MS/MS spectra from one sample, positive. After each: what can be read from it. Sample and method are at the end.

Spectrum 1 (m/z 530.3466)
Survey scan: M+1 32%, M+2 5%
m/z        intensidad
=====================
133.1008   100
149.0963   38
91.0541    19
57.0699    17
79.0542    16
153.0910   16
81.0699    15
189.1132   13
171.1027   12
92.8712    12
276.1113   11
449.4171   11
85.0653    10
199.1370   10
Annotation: Ion C31H48NO6+, likely [M+NH4]+ of C31H44O6; structure open. Class: Benzene and substituted derivatives. (p = 0.86). Retention 44 s. Collision energy 50.
Annotated peaks: 153.0910 = C9H13O2+ | 149.0963 = C10H13O+ | 133.1008 = C10H13+ | 91.0541 = C7H7+ | 85.0653 = C5H9O+ | 81.0699 = C6H9+ | 79.0542 = C6H7+ | 57.0699 = C4H9+

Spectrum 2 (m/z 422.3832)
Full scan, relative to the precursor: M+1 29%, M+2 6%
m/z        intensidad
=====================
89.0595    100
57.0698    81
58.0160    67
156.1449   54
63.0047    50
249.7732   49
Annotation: Composition C23H52NO5+; not identified further. This scan alone may not settle the call. Much of the strong signal is not assigned to this ion. Retention 45 s. Collision energy 50.

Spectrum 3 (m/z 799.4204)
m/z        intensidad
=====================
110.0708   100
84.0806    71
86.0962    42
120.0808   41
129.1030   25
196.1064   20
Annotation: Low-mass fragments fit 120.0808 C8H10N+, 110.0708 C5H8N3+, 86.0962 C5H12N+, 84.0806 C5H10N+. Commonly read as 120.0808 (phenylalanine immonium), 110.0708 (histidine immonium), 86.0962 (leucine or isoleucine immonium), though other structures fit. Formula: undetermined. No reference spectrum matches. The spectrum may be mixed. Retention 61 s. Collision energy 50.

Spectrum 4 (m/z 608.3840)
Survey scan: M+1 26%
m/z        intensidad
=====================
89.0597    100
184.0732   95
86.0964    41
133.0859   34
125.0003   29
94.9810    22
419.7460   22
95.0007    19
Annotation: Low-mass fragments fit 133.0859 C6H13O3+, 89.0597 C4H9O2+, 86.0964 C5H12N+. Commonly read as 133.0859 (polyethylene glycol unit), 89.0597 (polyethylene glycol unit), though other structures fit. Formula: undetermined. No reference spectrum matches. Retention 57 s. Collision energy 50.

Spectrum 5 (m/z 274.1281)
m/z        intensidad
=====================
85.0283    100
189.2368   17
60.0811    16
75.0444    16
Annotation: Ion formula probably C12H20NO6+. This scan alone may not settle the call. (p = 0.82) The spectrum may be mixed. Retention 57 s. Collision energy 50.
Annotated peaks: 85.0283 = C4H5O2+ | 75.0444 = C3H7O2+ | 60.0811 = C3H10N+
Structure candidates for C12H16O6 [M+NH4]+, most likely first: phenylglucoside, OCC1OC(Oc2ccccc2)C(O)C(O)C1O: 0.22 | not listed: 0.78

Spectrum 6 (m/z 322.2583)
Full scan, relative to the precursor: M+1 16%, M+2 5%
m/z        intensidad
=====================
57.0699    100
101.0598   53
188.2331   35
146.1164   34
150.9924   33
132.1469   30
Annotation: Ion formula probably C16H36NO5+. (p = 0.51). Retention 46 s. Collision energy 50.
Annotated peaks: 146.1164 = C7H16NO2+ | 101.0598 = C5H9O2+ | 57.0699 = C4H9+

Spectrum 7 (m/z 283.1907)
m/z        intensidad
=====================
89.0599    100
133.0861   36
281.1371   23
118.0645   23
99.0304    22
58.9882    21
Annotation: Low-mass fragments fit 133.0861 C6H13O3+, 89.0599 C4H9O2+. Commonly read as 133.0861 (polyethylene glycol unit), 89.0599 (polyethylene glycol unit), though other structures fit. Formula: undetermined. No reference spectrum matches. The spectrum may be mixed. Retention 66 s. Collision energy 50.

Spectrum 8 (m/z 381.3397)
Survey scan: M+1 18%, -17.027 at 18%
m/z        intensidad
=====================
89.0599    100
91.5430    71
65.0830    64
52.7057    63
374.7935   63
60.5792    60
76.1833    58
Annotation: Composition C20H46NO5+; not identified further. What was isolated is the M+1 isotope of that ion. Retention 47 s. Collision energy 50.

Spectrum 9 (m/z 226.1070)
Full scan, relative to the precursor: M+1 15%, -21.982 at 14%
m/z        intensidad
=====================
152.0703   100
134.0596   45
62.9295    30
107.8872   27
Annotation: Tentatively Etilevodopa, CCOC(=O)C(N)Cc1ccc(O)c(O)c1 or a related isomer (C11H15NO4, [M+H]+). (p = 0.53). Retention 61 s. Collision energy 50.
Annotated peaks: 152.0703 = C8H10NO2+ | 134.0596 = C8H8NO+
Structure candidates for C11H15NO4 [M+H]+, most likely first: Etilevodopa, CCOC(=O)C(N)Cc1ccc(O)c(O)c1: 0.49 | not listed: 0.51

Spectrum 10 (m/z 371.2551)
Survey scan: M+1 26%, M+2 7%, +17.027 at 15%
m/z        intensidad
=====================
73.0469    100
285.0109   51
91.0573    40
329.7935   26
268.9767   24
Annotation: Composition C19H40KO4+; not identified further. This ion alone may not settle the call. Much of the strong signal is not assigned to this ion. Retention 46 s. Collision energy 50.

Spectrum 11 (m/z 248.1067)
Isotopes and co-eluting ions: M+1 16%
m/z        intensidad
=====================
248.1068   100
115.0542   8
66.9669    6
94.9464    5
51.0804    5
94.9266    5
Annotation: Composition C17H14NO+; not identified further. This scan alone may not settle the call. Retention 52 s. Collision energy 50.

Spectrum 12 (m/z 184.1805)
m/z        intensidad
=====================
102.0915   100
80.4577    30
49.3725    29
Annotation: Ion formula probably C10H22N3+. This ion alone may not settle the call. Much of the strong signal is not assigned to this ion. The spectrum may be mixed. Retention 69 s. Collision energy 50.

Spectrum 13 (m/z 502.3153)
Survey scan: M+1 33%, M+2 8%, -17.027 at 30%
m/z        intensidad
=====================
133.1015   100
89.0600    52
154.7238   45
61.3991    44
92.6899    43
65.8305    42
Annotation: Composition C29H44NO6+; not identified further. This scan alone may not settle the call. Much of the strong signal is not assigned to this ion. Retention 45 s. Collision energy 50.

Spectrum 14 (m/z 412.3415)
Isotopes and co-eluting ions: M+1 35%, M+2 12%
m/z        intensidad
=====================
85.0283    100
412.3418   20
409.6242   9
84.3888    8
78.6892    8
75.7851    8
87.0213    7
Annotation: Composition C24H46NO4+; not identified further. Class: Fatty Acyls. This scan alone may not settle the call. (p = 0.96). Retention 56 s. Collision energy 50.
Annotated peaks: 412.3418 = C24H46NO4+ precursor | 85.0283 = C4H5O2+

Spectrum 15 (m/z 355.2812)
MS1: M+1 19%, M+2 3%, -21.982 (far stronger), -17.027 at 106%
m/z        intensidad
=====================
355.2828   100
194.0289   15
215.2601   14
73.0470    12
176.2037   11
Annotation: Composition C19H40NaO4+; not identified further. This ion alone may not settle the call. Retention 47 s. Collision energy 50.

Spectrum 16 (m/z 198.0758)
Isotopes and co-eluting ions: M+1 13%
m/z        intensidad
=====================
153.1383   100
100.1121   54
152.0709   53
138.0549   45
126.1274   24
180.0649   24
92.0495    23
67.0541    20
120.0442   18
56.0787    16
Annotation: Ion C9H12NO4+, likely [M+H]+ of C9H11NO4; structure open. Much of the strong signal is not assigned to this ion. Retention 58 s. Collision energy 50.

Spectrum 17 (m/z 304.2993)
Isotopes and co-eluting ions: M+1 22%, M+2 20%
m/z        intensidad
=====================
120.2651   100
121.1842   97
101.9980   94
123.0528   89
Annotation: Composition C21H38N+; not identified further. This scan alone may not settle the call. Much of the strong signal is not assigned to this ion. Retention 45 s. Collision energy 50.

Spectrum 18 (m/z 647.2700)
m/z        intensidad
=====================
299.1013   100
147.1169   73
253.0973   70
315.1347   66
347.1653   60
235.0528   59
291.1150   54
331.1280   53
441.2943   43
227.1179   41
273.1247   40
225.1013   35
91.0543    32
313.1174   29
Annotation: Low-mass fragments fit 147.1169 C11H15+, 91.0543 C7H7+. Commonly read as 91.0543 (benzyl or tropylium), though other structures fit. Formula: undetermined. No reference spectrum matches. The spectrum may be mixed. Retention 53 s. Collision energy 50.

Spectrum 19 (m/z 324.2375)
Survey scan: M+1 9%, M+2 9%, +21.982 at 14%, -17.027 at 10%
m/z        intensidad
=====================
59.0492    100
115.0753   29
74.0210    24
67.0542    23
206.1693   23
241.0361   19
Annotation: Ion formula probably C15H34NO6+. (p = 0.52). Retention 49 s. Collision energy 50.
Annotated peaks: 115.0753 = C6H11O2+ | 67.0542 = C5H7+ | 59.0492 = C3H7O+
Structure candidates for C15H33NO6 [M+H]+, most likely first: Tris(2-(2-methoxyethoxy)ethyl)amine, COCCOCCN(CCOCCOC)CCOCCOC: 0.26 | not listed: 0.74

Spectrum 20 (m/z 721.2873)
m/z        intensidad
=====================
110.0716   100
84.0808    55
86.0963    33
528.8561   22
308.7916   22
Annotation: Low-mass fragments fit 110.0716 C5H8N3+, 86.0963 C5H12N+, 84.0808 C5H10N+. Commonly read as 110.0716 (histidine immonium), 86.0963 (leucine or isoleucine immonium), 84.0808 (lysine or pipecolate immonium), though other structures fit. Formula: undetermined. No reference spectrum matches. The spectrum may be mixed. Retention 61 s. Collision energy 50.

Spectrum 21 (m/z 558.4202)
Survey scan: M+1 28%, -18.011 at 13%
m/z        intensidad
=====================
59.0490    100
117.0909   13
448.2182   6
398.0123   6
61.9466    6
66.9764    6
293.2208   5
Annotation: Low-mass fragments fit 117.0909 C6H13O2+, 59.0490 C3H7O+. Formula: undetermined. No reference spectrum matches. Retention 46 s. Collision energy 50.

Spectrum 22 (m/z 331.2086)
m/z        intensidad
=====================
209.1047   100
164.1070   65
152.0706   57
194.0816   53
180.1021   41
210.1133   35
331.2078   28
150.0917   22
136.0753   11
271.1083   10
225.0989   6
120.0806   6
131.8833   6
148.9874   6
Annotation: Low-mass fragments fit 164.1070 C10H14NO+, 152.0706 C8H10NO2+, 136.0753 C8H10NO+, 120.0806 C8H10N+. Formula: undetermined. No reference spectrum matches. The spectrum may be mixed. Retention 52 s. Collision energy 50.

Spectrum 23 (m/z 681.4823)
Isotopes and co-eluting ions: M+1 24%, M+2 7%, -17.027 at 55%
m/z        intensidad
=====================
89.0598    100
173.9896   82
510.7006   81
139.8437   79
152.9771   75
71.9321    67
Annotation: Composition C42H67NO4P+; not identified further. What was isolated is the M+1 isotope of that ion. Retention 45 s. Collision energy 50.

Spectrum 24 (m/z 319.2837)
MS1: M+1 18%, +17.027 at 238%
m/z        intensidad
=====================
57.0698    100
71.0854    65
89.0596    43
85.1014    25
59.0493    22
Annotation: Ion C18H39O4+, likely [M+H]+ of C18H38O4; structure open. Class: Organooxygen compounds. (p = 0.82). Retention 45 s. Collision energy 50.
Annotated peaks: 85.1014 = C6H13+ | 71.0854 = C5H11+ | 59.0493 = C3H7O+ | 57.0698 = C4H9+
Structure candidates for C18H38O4 [M+H]+, most likely first: Triethylene Glycol Monododecyl Ether, CCCCCCCCCCCCOCCOCCOCCO: 0.30 | not listed: 0.70

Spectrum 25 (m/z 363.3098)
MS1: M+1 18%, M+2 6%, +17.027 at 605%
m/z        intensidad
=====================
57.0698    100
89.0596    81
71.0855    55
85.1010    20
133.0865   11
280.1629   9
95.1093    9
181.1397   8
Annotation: Likely 3,6,9,12-Tetraoxatetracosan-1-ol, CCCCCCCCCCCCOCCOCCOCCOCCO or a close isomer (C20H42O5, [M+H]+). Class: Organooxygen compounds. (p = 0.88). Retention 46 s. Collision energy 50.
Annotated peaks: 85.1010 = C6H13+ | 71.0855 = C5H11+ | 57.0698 = C4H9+
Structure candidates for C20H42O5 [M+H]+, most likely first: 3,6,9,12-Tetraoxatetracosan-1-ol, CCCCCCCCCCCCOCCOCCOCCOCCO: 0.88 | not listed: 0.12

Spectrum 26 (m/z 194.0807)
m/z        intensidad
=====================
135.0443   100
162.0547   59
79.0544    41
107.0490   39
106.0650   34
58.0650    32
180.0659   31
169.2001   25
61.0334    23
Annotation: Composition C10H12NO3+; not identified further. This scan alone may not settle the call. (p = 0.98) The spectrum may be mixed. Retention 49 s. Collision energy 50.
Annotated peaks: 180.0659 = C9H10NO3+ | 162.0547 = C9H8NO2+ | 135.0443 = C8H7O2+ | 107.0490 = C7H7O+ | 106.0650 = C7H8N+ | 79.0544 = C6H7+ | 58.0650 = C3H8N+

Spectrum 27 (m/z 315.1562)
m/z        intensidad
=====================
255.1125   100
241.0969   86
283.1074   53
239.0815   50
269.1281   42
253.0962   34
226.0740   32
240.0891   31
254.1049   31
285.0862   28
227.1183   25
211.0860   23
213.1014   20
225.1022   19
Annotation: Composition C14H28KO5+; not identified further. This ion alone may not settle the call. Much of the strong signal is not assigned to this ion. The spectrum may be mixed. Retention 48 s. Collision energy 50.

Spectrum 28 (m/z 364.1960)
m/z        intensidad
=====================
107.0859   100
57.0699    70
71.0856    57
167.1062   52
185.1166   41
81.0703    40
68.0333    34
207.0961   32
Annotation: Ion formula probably C16H30NO8+. This ion alone may not settle the call. (p = 0.89) The spectrum may be mixed. Retention 47 s. Collision energy 50.
Annotated peaks: 185.1166 = C10H17O3+ | 167.1062 = C10H15O2+ | 107.0859 = C8H11+ | 81.0703 = C6H9+ | 71.0856 = C5H11+ | 57.0699 = C4H9+

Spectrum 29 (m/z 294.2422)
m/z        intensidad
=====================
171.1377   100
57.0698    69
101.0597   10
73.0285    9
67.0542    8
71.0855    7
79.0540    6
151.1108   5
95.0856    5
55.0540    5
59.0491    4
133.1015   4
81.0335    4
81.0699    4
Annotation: Ion formula probably C18H32NO2+. (p = 0.89) The spectrum may be mixed. Retention 47 s. Collision energy 50.
Annotated peaks: 171.1377 = C10H19O2+ | 151.1108 = C10H15O+ | 101.0597 = C5H9O2+ | 95.0856 = C7H11+ | 79.0540 = C6H7+ | 73.0285 = C3H5O2+ | 71.0855 = C5H11+ | 67.0542 = C5H7+ | 57.0698 = C4H9+ | 55.0540 = C4H7+

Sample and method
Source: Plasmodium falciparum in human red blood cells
MS platform: Thermo Orbitrap Exploris 240
Material: red blood cells
Strain: PfD7-GFP
Time: 8 h
Dose: 41 µM
Health: infected
Run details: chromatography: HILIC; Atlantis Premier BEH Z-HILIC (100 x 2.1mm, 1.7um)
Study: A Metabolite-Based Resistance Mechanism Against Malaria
